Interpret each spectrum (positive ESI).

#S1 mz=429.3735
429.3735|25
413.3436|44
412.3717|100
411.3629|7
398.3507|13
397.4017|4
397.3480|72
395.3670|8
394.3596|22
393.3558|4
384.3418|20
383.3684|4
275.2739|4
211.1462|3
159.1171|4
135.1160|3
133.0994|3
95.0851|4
The ion is C29H49O2+. This scan alone may not settle the call. tR 14.9 min.

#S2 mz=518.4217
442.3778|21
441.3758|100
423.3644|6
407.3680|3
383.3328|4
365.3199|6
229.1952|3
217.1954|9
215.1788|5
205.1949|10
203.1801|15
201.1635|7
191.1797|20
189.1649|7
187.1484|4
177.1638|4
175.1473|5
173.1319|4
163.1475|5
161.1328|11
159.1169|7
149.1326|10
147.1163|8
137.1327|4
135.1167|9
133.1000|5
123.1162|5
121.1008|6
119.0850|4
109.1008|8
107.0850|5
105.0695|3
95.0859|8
C32H56NO4+; most likely C32H52O4 as [M+NH4]+. No structure assigned. tR 14.9 min.

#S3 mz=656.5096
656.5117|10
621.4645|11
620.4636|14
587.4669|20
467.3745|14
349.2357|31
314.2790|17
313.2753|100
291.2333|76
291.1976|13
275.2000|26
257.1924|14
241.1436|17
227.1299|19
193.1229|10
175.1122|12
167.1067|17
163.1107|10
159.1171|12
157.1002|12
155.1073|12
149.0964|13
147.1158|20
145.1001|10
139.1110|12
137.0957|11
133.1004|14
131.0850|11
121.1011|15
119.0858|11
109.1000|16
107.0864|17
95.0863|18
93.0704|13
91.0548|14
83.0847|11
Best ion formula, uncertain: C37H70NO8+. tR 14.9 min.
Peak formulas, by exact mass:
  83.0847: C6H11+
  91.0548: C7H7+
  93.0704: C7H9+
  109.1000: C8H13+
  119.0858: C9H11+
  131.0850: C10H11+
  137.0957: C9H13O+
  139.1110: C9H15O+
  145.1001: C11H13+
  147.1158: C11H15+
  149.0964: C10H13O+
  157.1002: C12H13+
  159.1171: C12H15+
  163.1107: C11H15O+
  167.1067: C10H15O2+
  175.1122: C12H15O+
  227.1299: C15H17NO+•
  241.1436: C13H21O4+
  275.2000: C18H27O2+
  291.1976: C21H25N+•
  313.2753: C22H35N+•
  349.2357: C21H33O4+
  620.4636: C37H64O7+•
  656.5117: C37H70NO8+ precursor

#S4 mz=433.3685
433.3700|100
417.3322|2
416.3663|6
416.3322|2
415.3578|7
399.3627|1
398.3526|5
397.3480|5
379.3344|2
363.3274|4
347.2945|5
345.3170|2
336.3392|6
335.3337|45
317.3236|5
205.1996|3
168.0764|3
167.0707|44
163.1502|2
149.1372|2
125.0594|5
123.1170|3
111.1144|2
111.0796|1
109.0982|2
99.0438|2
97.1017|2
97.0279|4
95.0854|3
Precursor loses H2O to 415.3578. By mass alone: 125.0594 C7H9O2+, 123.1170 C9H15+, 95.0854 C7H11+. No formula scored well. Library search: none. tR 14.9 min.

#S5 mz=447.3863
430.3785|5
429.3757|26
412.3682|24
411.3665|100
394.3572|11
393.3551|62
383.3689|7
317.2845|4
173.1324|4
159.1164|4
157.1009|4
Precursor loses H2O to 429.3757. Tentative formulas, best first: C26H55O3S+, score 0.17. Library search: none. tR 15.0 min.

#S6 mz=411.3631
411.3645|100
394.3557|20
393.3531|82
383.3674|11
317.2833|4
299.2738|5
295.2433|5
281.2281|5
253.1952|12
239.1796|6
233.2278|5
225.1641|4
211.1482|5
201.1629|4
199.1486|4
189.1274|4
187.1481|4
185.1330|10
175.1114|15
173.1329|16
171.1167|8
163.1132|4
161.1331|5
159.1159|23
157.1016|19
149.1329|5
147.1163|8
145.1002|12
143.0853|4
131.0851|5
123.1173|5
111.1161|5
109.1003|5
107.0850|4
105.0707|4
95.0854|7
Precursor loses CO to 383.3674. By mass alone: 171.1167 C13H15+, 159.1159 C12H15+, 149.1329 C11H17+, 147.1163 C11H15+, 145.1002 C11H13+, 131.0851 C10H11+, 123.1173 C9H15+, 111.1161 C8H15+, 109.1003 C8H13+, 95.0854 C7H11+. No formula scored well. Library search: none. tR 15.0 min.

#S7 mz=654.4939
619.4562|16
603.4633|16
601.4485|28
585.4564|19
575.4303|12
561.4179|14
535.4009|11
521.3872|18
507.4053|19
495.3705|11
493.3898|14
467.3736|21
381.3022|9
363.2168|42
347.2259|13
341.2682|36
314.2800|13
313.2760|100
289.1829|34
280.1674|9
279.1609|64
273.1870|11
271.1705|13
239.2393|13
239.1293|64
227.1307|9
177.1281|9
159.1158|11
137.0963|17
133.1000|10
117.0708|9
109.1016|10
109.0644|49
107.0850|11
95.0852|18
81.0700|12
Best ion formula, uncertain: C37H68NO8+. This scan alone may not settle the call. tR 15.0 min.
Peak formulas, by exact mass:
  81.0700: C6H9+
  95.0852: C7H11+
  107.0850: C8H11+
  109.0644: C7H9O+
  109.1016: C8H13+
  137.0963: C9H13O+
  159.1158: C12H15+
  239.1293: C16H17NO+•
  279.1609: C19H21NO+•
  289.1829: C21H23N+•
  313.2760: C22H35N+•
  341.2682: C20H37O4+
  467.3736: C28H51O5+ (loss of C9H17NO3)
  493.3898: C30H53O5+ (loss of C7H15NO3)
  521.3872: C34H51NO3+•
  535.4009: C35H53NO3+•
  575.4303: C35H59O6+ (loss of C2H9NO2)
  619.4562: C37H63O7+ (loss of H2O + NH3)

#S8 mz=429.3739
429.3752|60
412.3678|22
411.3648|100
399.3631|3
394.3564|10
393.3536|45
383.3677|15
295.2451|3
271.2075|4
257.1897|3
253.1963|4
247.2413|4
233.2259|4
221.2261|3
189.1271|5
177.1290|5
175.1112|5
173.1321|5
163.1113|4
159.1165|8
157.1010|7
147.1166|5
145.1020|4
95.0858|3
Precursor loses CH2O2 to 383.3677. By mass alone: 173.1321 C13H17+, 159.1165 C12H15+, 157.1010 C12H13+. No formula scored well. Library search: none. tR 15.0 min.

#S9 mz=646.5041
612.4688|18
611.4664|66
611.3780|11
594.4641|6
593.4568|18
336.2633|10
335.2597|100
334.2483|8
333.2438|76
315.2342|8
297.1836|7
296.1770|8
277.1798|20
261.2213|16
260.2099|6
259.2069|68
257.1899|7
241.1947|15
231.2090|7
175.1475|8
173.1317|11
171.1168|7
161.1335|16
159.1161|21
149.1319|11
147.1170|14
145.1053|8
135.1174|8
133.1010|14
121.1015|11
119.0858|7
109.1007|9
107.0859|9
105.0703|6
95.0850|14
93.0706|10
Best ion formula, uncertain: C39H68NO6+. tR 15.0 min.
Peak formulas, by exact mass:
  93.0706: C7H9+
  95.0850: C7H11+
  105.0703: C8H9+
  107.0859: C8H11+
  109.1007: C8H13+
  119.0858: C9H11+
  135.1174: C10H15+
  147.1170: C11H15+
  149.1319: C11H17+
  159.1161: C12H15+
  171.1168: C13H15+
  173.1317: C13H17+
  175.1475: C13H19+
  241.1947: C18H25+
  257.1899: C18H25O+
  261.2213: C18H29O+
  277.1798: C17H25O3+
  297.1836: C20H25O2+
  333.2438: C24H31N+•
  335.2597: C24H33N+•
  593.4568: C39H61O4+ (loss of 2 H2O + NH3)
  611.4664: C39H63O5+ (loss of H2O + NH3)

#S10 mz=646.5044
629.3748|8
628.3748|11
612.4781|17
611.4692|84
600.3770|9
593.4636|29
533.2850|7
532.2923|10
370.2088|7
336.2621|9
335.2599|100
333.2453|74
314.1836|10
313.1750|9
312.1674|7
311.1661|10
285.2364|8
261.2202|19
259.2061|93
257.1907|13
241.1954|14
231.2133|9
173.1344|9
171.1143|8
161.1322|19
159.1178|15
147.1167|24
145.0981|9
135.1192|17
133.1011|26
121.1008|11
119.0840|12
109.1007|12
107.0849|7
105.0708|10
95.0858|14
Best ion formula, uncertain: C39H68NO6+. tR 15.1 min.
Peak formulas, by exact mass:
  95.0858: C7H11+
  107.0849: C8H11+
  109.1007: C8H13+
  147.1167: C11H15+
  161.1322: C12H17+
  241.1954: C18H25+
  259.2061: C18H27O+
  261.2202: C18H29O+
  333.2453: C24H31N+•
  335.2599: C24H33N+•
  593.4636: C35H63NO6+•

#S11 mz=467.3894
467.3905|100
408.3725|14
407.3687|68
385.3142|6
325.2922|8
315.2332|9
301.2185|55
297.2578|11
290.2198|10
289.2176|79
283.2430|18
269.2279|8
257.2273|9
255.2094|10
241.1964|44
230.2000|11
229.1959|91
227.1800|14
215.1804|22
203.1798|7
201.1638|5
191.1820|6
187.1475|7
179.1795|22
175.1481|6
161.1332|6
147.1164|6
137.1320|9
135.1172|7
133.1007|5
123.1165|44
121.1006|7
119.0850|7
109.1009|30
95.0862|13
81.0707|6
By mass alone: 147.1164 C11H15+, 137.1320 C10H17+, 135.1172 C10H15+, 123.1165 C9H15+, 119.0850 C9H11+, 109.1009 C8H13+. No formula scored well. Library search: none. tR 15.1 min.

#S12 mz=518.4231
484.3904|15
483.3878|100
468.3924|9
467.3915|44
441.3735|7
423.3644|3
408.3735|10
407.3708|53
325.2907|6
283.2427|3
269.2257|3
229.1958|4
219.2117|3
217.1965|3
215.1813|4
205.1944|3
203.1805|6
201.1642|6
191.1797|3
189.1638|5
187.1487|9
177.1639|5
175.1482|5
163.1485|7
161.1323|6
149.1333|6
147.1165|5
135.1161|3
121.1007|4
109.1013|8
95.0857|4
C32H56NO4+; most likely C32H52O4 as [M+NH4]+. No structure assigned. tR 15.1 min.

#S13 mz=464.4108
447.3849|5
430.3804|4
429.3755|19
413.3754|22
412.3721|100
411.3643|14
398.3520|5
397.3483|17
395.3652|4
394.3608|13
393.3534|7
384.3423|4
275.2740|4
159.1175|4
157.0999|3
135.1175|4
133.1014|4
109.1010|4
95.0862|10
The ion is C29H54NO3+. This scan alone may not settle the call. tR 15.1 min.

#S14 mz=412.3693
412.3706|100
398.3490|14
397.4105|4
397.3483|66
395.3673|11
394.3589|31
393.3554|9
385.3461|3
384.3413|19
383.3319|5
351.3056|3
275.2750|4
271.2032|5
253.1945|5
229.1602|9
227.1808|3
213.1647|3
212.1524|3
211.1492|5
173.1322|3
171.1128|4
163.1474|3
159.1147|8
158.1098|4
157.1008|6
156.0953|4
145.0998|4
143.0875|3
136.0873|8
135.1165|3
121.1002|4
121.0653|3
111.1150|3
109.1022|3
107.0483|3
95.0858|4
By mass alone: 173.1322 C13H17+, 157.1008 C12H13+, 135.1165 C10H15+, 95.0858 C7H11+. No formula scored well. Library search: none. tR 15.2 min.

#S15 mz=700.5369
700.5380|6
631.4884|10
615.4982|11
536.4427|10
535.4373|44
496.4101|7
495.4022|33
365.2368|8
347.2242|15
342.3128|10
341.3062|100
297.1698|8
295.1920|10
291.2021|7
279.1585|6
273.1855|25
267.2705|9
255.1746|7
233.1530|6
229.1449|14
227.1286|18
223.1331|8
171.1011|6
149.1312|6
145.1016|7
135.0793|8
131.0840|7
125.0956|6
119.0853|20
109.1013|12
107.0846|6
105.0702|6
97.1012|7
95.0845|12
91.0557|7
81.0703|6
By mass alone: 125.0956 C8H13O+, 119.0853 C9H11+, 109.1013 C8H13+, 107.0846 C8H11+, 105.0702 C8H9+, 97.1012 C7H13+, 81.0703 C6H9+. No formula scored well. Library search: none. tR 15.2 min.

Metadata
Source: Euphorbia segetalis
MS platform: Maxis II q-TOF
Preparation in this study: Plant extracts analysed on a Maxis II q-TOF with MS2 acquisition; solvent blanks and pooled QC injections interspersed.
Project: Various plant parts
Repository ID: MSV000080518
